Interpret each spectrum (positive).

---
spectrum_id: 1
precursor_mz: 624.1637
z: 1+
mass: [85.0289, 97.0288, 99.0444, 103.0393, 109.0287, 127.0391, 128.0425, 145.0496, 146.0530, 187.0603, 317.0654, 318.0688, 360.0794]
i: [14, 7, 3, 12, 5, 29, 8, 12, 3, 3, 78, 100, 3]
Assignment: By mass alone: 145.0496 C6H9O4+, 127.0391 C6H7O3+, 109.0287 C6H5O2+, 103.0393 C4H7O3+, 97.0288 C5H5O2+, 85.0289 C4H5O2+. tR 277 s.

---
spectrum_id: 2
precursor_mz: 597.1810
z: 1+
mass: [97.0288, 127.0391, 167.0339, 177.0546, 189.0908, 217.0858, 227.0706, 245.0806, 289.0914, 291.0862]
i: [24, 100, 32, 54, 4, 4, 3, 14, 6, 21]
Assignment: Tentatively COc1cc(C=CC(=O)OCC2(O)COC(OCC3OC(Oc4c(C)occc4=O)C(O)C(O)C3O)C2O)ccc1O or a related isomer (C27H32O15, [M+H]+). Class: Cinnamic acids and derivatives. Estimated probability 0.52. tR 280 s.
Annotated peaks: 291.0862 C15H15O6+ | 289.0914 C12H17O8+ | 245.0806 C14H13O4+ | 177.0546 C10H9O3+ | 167.0339 C8H7O4+ | 127.0391 C6H7O3+ | 97.0288 C5H5O2+
Structure candidates for C27H32O15 [M+H]+, most likely first: COc1cc(C=CC(=O)OCC2(O)COC(OCC3OC(Oc4c(C)occc4=O)C(O)C(O)C3O)C2O)ccc1O, p=39% | other, p=61%

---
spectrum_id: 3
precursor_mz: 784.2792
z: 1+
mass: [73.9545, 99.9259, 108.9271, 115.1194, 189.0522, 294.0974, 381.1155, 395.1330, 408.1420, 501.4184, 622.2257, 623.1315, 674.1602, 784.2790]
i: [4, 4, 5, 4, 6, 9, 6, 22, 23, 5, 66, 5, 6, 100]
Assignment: Tentative composition C32H48NO21+. What was isolated is the M+2 isotope of that ion. Estimated probability 0.68. tR 285 s.

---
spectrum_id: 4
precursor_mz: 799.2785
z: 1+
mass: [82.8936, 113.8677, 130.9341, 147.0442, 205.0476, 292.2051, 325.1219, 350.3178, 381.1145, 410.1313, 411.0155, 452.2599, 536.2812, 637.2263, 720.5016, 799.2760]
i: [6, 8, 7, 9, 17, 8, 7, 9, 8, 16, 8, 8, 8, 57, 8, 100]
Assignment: C38H48NaO17+; most likely C38H48O17 as [M+Na]+. No structure assigned. This scan alone may not settle the call. Estimated probability 0.92. tR 285 s.
Annotated peaks: 799.2760 C38H48NaO17+ (precursor) | 637.2263 C32H38NaO12+ (C6H10O5 lost) | 410.1313 C30H18O2+• | 325.1219 C23H17O2+ | 205.0476 C9H10NaO4+ | 147.0442 C9H7O2+
Structure candidates for C38H48O17 [M+Na]+, most likely first: COc1cc(C2Oc3c(OC)cc(C=CCO)cc3C2CO)cc(OC)c1OC(CO)C(O)c1cc(OC)c(OC2OC(CO)C(O)C(O)C2O)c(OC)c1 (in silico), p=6% | COc1cc(C2OCC3C(c4cc(OC)c(OC(CO)C(O)c5cc(OC)c(OC6OC(CO)C(O)C(O)C6O)c(OC)c5)c(OC)c4)OCC23)ccc1O (in silico), p=5% | other, p=89%

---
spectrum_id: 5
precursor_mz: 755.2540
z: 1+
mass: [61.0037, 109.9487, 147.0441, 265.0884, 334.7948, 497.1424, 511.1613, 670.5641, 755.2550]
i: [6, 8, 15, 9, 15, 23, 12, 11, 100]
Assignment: Tentative composition C33H46NaO18+. What was isolated is the M+2 isotope of that ion. tR 285 s.

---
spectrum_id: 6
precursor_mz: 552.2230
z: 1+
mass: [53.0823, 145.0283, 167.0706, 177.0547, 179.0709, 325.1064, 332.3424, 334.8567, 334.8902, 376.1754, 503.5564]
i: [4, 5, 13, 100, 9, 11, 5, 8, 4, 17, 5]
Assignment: Tentative composition C30H34NO9+. Estimated probability 0.52. tR 286 s.
Annotated peaks: 376.1754 C20H26NO6+ (C10H8O3 lost) | 325.1064 C19H17O5+ | 179.0709 C10H11O3+ | 177.0547 C10H9O3+ | 167.0706 C9H11O3+ | 145.0283 C9H5O2+

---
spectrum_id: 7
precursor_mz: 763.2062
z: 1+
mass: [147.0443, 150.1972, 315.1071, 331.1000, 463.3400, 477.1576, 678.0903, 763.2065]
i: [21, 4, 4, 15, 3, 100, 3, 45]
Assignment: C33H40NaO19+; most likely C33H40O19 as [M+Na]+. No structure assigned. Class: Flavonoids. Estimated probability 0.95. tR 287 s.
Annotated peaks: 763.2065 C33H40NaO19+ (precursor) | 477.1576 C18H30NaO13+ | 331.1000 C12H20NaO9+ | 315.1071 C14H19O8+ | 147.0443 C9H7O2+
Structure candidates for C33H40O19 [M+Na]+, most likely first: Clitorin, CC1OC(OCC2OC(Oc3c(-c4ccc(O)cc4)oc4cc(O)cc(O)c4c3=O)C(OC3OC(C)C(O)C(O)C3O)C(O)C2O)C(O)C(O)C1O, p=30% | CC1OC(OC2C(C)OC(OCC3OC(Oc4c(-c5ccc(O)cc5)oc5cc(O)cc(O)c5c4=O)C(O)C(O)C3O)C(O)C2O)C(O)C(O)C1O, p=15% | CC1OC(OCC2OC(Oc3c(-c4ccc(O)cc4)oc4cc(O)cc(O)c4c3=O)C(OC3OC(O)C(O)C(O)C3C)C(O)C2O)C(O)C(O)C1O, p=4% | Kaempferol-3-O-galactoside-6''-rhamnoside-3'''-rha, CC1OC(OC2C(O)C(C)OC(OCC3OC(Oc4c(-c5ccc(O)cc5)oc5cc(O)cc(O)c5c4=O)C(O)C(O)C3O)C2O)C(O)C(O)C1O, p=3% | other, p=48%

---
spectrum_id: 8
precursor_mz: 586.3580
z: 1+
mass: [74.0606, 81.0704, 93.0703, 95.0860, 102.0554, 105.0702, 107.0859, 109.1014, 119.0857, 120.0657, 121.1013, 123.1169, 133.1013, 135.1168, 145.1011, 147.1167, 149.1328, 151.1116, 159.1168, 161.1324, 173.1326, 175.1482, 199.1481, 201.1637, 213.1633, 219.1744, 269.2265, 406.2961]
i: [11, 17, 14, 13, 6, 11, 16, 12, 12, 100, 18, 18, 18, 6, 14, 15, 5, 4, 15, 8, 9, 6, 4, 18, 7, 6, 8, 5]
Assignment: C30H52NO10+; most likely C30H51NO10 as [M+H]+. No structure assigned. Estimated probability 0.78. tR 296 s.
Annotated peaks: 406.2961 C24H40NO4+ (C6H12O6 lost) | 269.2265 C20H29+ | 219.1744 C15H23O+ | 213.1633 C16H21+ | 201.1637 C15H21+ | 199.1481 C15H19+ | 175.1482 C13H19+ | 173.1326 C13H17+ | 161.1324 C12H17+ | 159.1168 C12H15+ | 151.1116 C10H15O+ | 149.1328 C11H17+ | 147.1167 C11H15+ | 145.1011 C11H13+ | 135.1168 C10H15+ | 133.1013 C10H13+ | 123.1169 C9H15+ | 121.1013 C9H13+ | 120.0657 C4H10NO3+ | 119.0857 C9H11+ | 109.1014 C8H13+ | 107.0859 C8H11+ | 105.0702 C8H9+ | 102.0554 C4H8NO2+ | 95.0860 C7H11+ | 93.0703 C7H9+ | 81.0704 C6H9+ | 74.0606 C3H8NO+

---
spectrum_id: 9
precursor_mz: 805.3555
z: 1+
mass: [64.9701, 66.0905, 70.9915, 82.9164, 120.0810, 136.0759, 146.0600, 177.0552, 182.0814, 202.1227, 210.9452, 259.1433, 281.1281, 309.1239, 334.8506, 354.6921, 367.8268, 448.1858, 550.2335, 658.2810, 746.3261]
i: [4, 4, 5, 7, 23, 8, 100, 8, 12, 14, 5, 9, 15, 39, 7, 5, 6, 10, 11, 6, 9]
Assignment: By mass alone: 136.0759 C8H10NO+, 120.0810 C8H10N+. Possible markers: 120.0810 (phenylalanine immonium). tR 298 s.

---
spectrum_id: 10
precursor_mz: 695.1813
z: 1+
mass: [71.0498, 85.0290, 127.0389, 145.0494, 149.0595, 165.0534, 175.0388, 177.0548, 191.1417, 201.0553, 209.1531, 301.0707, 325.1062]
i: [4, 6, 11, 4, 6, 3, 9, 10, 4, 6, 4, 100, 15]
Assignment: Tentative composition C31H35O18+. Estimated probability 0.81. tR 301 s.
Annotated peaks: 325.1062 C19H17O5+ | 301.0707 C16H13O6+ | 209.1531 C13H21O2+ | 201.0553 C12H9O3+ | 177.0548 C10H9O3+ | 175.0388 C10H7O3+ | 149.0595 C9H9O2+ | 127.0389 C6H7O3+ | 85.0290 C4H5O2+

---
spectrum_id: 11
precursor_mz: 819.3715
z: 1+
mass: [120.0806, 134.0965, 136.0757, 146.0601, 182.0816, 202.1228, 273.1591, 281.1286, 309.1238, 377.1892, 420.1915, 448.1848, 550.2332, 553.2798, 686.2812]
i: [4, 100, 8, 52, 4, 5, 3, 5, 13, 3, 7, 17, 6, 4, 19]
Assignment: By mass alone: 136.0757 C8H10NO+, 134.0965 C9H12N+. tR 302 s.

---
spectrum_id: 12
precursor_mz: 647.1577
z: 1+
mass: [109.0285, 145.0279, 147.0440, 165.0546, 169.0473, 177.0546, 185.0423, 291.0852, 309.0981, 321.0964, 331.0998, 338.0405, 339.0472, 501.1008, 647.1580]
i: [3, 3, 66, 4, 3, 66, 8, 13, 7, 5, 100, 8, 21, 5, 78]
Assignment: Tentatively COc1c(-c2ccc(O)c(O)c2)oc2cc(OC3OC(COC4OC(C)C(O)C(O)C4O)C(O)C(O)C3O)cc(O)c2c1=O or a related isomer (C28H32O16, [M+Na]+). Estimated probability 0.52. tR 303 s.
Annotated peaks: 647.1580 C28H32NaO16+ (precursor) | 501.1008 C22H22NaO12+ (C6H10O4 lost) | 339.0472 C16H12NaO7+ | 331.0998 C12H20NaO9+ | 321.0964 C16H17O7+ | 309.0981 C15H17O7+ | 185.0423 C6H10NaO5+ | 177.0546 C10H9O3+ | 147.0440 C9H7O2+

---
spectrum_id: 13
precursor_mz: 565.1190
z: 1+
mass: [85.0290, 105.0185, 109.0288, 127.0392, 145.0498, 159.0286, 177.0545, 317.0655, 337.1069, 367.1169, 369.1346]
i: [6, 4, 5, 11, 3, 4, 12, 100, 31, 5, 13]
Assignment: Likely Isorhamnetin 3-(6''-malonylglucoside), COc1cc(-c2oc3cc(O)cc(O)c3c(=O)c2OC2OC(COC(=O)CC(=O)O)C(O)C(O)C2O)ccc1O or a close isomer (C25H24O15, [M+H]+). Class: Flavonoids. Estimated probability 0.87. tR 305 s.
Annotated peaks: 369.1346 C21H21O6+ (C4H4O9 lost) | 367.1169 C21H19O6+ (C4H6O9 lost) | 337.1069 C20H17O5+ | 317.0655 C16H13O7+ | 177.0545 C10H9O3+ | 159.0286 C6H7O5+ | 127.0392 C6H7O3+ | 109.0288 C6H5O2+ | 85.0290 C4H5O2+
Structure candidates for C25H24O15 [M+H]+, most likely first: Isorhamnetin 3-(6''-malonylglucoside), COc1cc(-c2oc3cc(O)cc(O)c3c(=O)c2OC2OC(COC(=O)CC(=O)O)C(O)C(O)C2O)ccc1O, p=35% | other, p=65%

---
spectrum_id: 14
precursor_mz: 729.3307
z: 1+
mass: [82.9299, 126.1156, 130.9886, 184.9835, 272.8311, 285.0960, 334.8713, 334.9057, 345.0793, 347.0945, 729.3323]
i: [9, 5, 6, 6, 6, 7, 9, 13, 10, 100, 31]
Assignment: Tentative composition C33H54NaO16+. Estimated probability 0.78. tR 306 s.
Annotated peaks: 729.3323 C33H54NaO16+ (precursor) | 347.0945 C12H20NaO10+ | 345.0793 C12H18NaO10+

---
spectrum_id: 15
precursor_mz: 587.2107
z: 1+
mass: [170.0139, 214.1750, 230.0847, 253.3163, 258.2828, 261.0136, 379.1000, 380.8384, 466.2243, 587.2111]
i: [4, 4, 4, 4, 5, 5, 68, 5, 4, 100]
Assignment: Tentative composition C28H36NaO12+. This scan alone may not settle the call. Estimated probability 0.77. tR 309 s.
Annotated peaks: 587.2111 C28H36NaO12+ (precursor) | 379.1000 C16H20NaO9+
Structure candidates for C28H36O12 [M+Na]+, most likely first: COc1cc(C=CC(=O)OCC2OC(OCCC=CCC3C(=O)CCC3CC(=O)O)C(O)C(O)C2O)ccc1O, p=27% | C=CC1C(OC2OC(CO)C(O)C(O)C2O)OC=C2C(=O)OC(CC(=O)CC(O)CCc3ccc(O)cc3)CC21, p=6% | other, p=67%

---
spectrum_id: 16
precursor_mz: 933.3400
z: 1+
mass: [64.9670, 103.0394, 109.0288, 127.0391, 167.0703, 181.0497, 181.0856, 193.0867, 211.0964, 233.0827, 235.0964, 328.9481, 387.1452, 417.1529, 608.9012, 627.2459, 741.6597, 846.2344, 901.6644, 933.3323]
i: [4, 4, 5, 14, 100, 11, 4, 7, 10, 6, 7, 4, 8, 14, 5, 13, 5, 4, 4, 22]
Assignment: Tentative composition C46H54N5O14S+. Class: Carboxylic acids and derivatives. What was isolated is the M+1 isotope of that ion. Estimated probability 0.72. tR 310 s.

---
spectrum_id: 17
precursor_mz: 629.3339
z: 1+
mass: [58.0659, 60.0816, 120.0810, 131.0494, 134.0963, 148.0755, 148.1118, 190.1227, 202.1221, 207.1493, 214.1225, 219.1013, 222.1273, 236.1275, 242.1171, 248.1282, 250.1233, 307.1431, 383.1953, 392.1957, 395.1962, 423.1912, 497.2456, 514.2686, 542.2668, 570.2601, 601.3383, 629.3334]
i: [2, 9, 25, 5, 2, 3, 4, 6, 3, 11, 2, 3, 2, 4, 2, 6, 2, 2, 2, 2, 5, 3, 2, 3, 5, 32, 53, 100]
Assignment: Tentative composition C36H45N4O6+. Estimated probability 0.51. tR 310 s.
Annotated peaks: 629.3334 C36H45N4O6+ (precursor) | 601.3383 C35H45N4O5+ (CO lost) | 570.2601 C33H36N3O6+ (C3H9N lost) | 514.2686 C31H36N3O4+ (C5H9NO2 lost) | 423.1912 C24H27N2O5+ | 395.1962 C23H27N2O4+ | 248.1282 C14H18NO3+ | 242.1171 C15H16NO2+ | 236.1275 C13H18NO3+ | 219.1013 C13H15O3+ | 207.1493 C12H19N2O+ | 202.1221 C13H16NO+ | 190.1227 C12H16NO+ | 148.1118 C10H14N+ | 148.0755 C9H10NO+ | 134.0963 C9H12N+ | 131.0494 C9H7O+ | 120.0810 C8H10N+ | 60.0816 C3H10N+

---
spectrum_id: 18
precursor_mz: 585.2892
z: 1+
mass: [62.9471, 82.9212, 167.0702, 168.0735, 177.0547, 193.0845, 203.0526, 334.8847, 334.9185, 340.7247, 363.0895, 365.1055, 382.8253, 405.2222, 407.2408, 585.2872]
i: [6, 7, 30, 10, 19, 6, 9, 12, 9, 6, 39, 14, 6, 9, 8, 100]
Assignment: C27H46NaO12+; most likely C27H46O12 as [M+Na]+. No structure assigned. Class: Prenol lipids. This scan alone may not settle the call. Estimated probability 0.91. tR 312 s.
Annotated peaks: 585.2872 C27H46NaO12+ (precursor) | 407.2408 C21H36NaO6+ (C6H10O6 lost) | 365.1055 C12H22NaO11+ | 363.0895 C12H20NaO11+ | 203.0526 C6H12NaO6+ | 193.0845 C9H14NaO3+ | 177.0547 C10H9O3+ | 167.0702 C9H11O3+

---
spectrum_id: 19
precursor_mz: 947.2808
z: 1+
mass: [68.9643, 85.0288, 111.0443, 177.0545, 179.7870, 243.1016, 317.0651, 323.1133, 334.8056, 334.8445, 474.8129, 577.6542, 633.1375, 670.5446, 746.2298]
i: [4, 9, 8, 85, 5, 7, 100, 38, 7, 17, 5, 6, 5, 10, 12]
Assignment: C44H51O23+; most likely C44H50O23 as [M+H]+. No structure assigned. Class: Flavonoids. Estimated probability 0.84. tR 312 s.
Annotated peaks: 323.1133 C16H19O7+ | 317.0651 C16H13O7+ | 243.1016 C15H15O3+ | 177.0545 C10H9O3+ | 111.0443 C6H7O2+ | 85.0288 C4H5O2+
Structure candidates for C44H50O23 [M+H]+, most likely first: COc1cc(C=CC(=O)OC2C(O)C(C)OC(OCC3OC(Oc4c(-c5ccc(O)cc5)oc5cc(O)c(OC)c(O)c5c4=O)C(OC4OC(C)C(O)C(O)C4O)C(O)C3O)C2O)ccc1O, p=13% | COc1cc(C=CC(=O)OC2C(C)OC(OC3C(Oc4c(-c5ccc(O)c(OC)c5)oc5cc(O)cc(O)c5c4=O)OC(COC4OC(C)C(O)C(O)C4O)C(O)C3O)C(O)C2O)ccc1O (in silico), p=4% | COc1cc(C=CC(=O)OCC2OC(Oc3c(-c4ccc(O)c(OC)c4)oc4cc(OC5OC(C)C(O)C(O)C5O)cc(O)c4c3=O)C(OC3OC(C)C(O)C(O)C3O)C(O)C2O)ccc1O (in silico), p=3% | other, p=80%

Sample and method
Species: Celosia argentea
MS platform: Orbitrap Fusion
Study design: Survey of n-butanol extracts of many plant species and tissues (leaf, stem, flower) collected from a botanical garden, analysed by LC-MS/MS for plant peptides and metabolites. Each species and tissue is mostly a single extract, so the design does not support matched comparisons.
Material: flower
Setting: botanical garden, adult live plants
Dataset: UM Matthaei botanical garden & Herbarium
Tags: Plant peptides
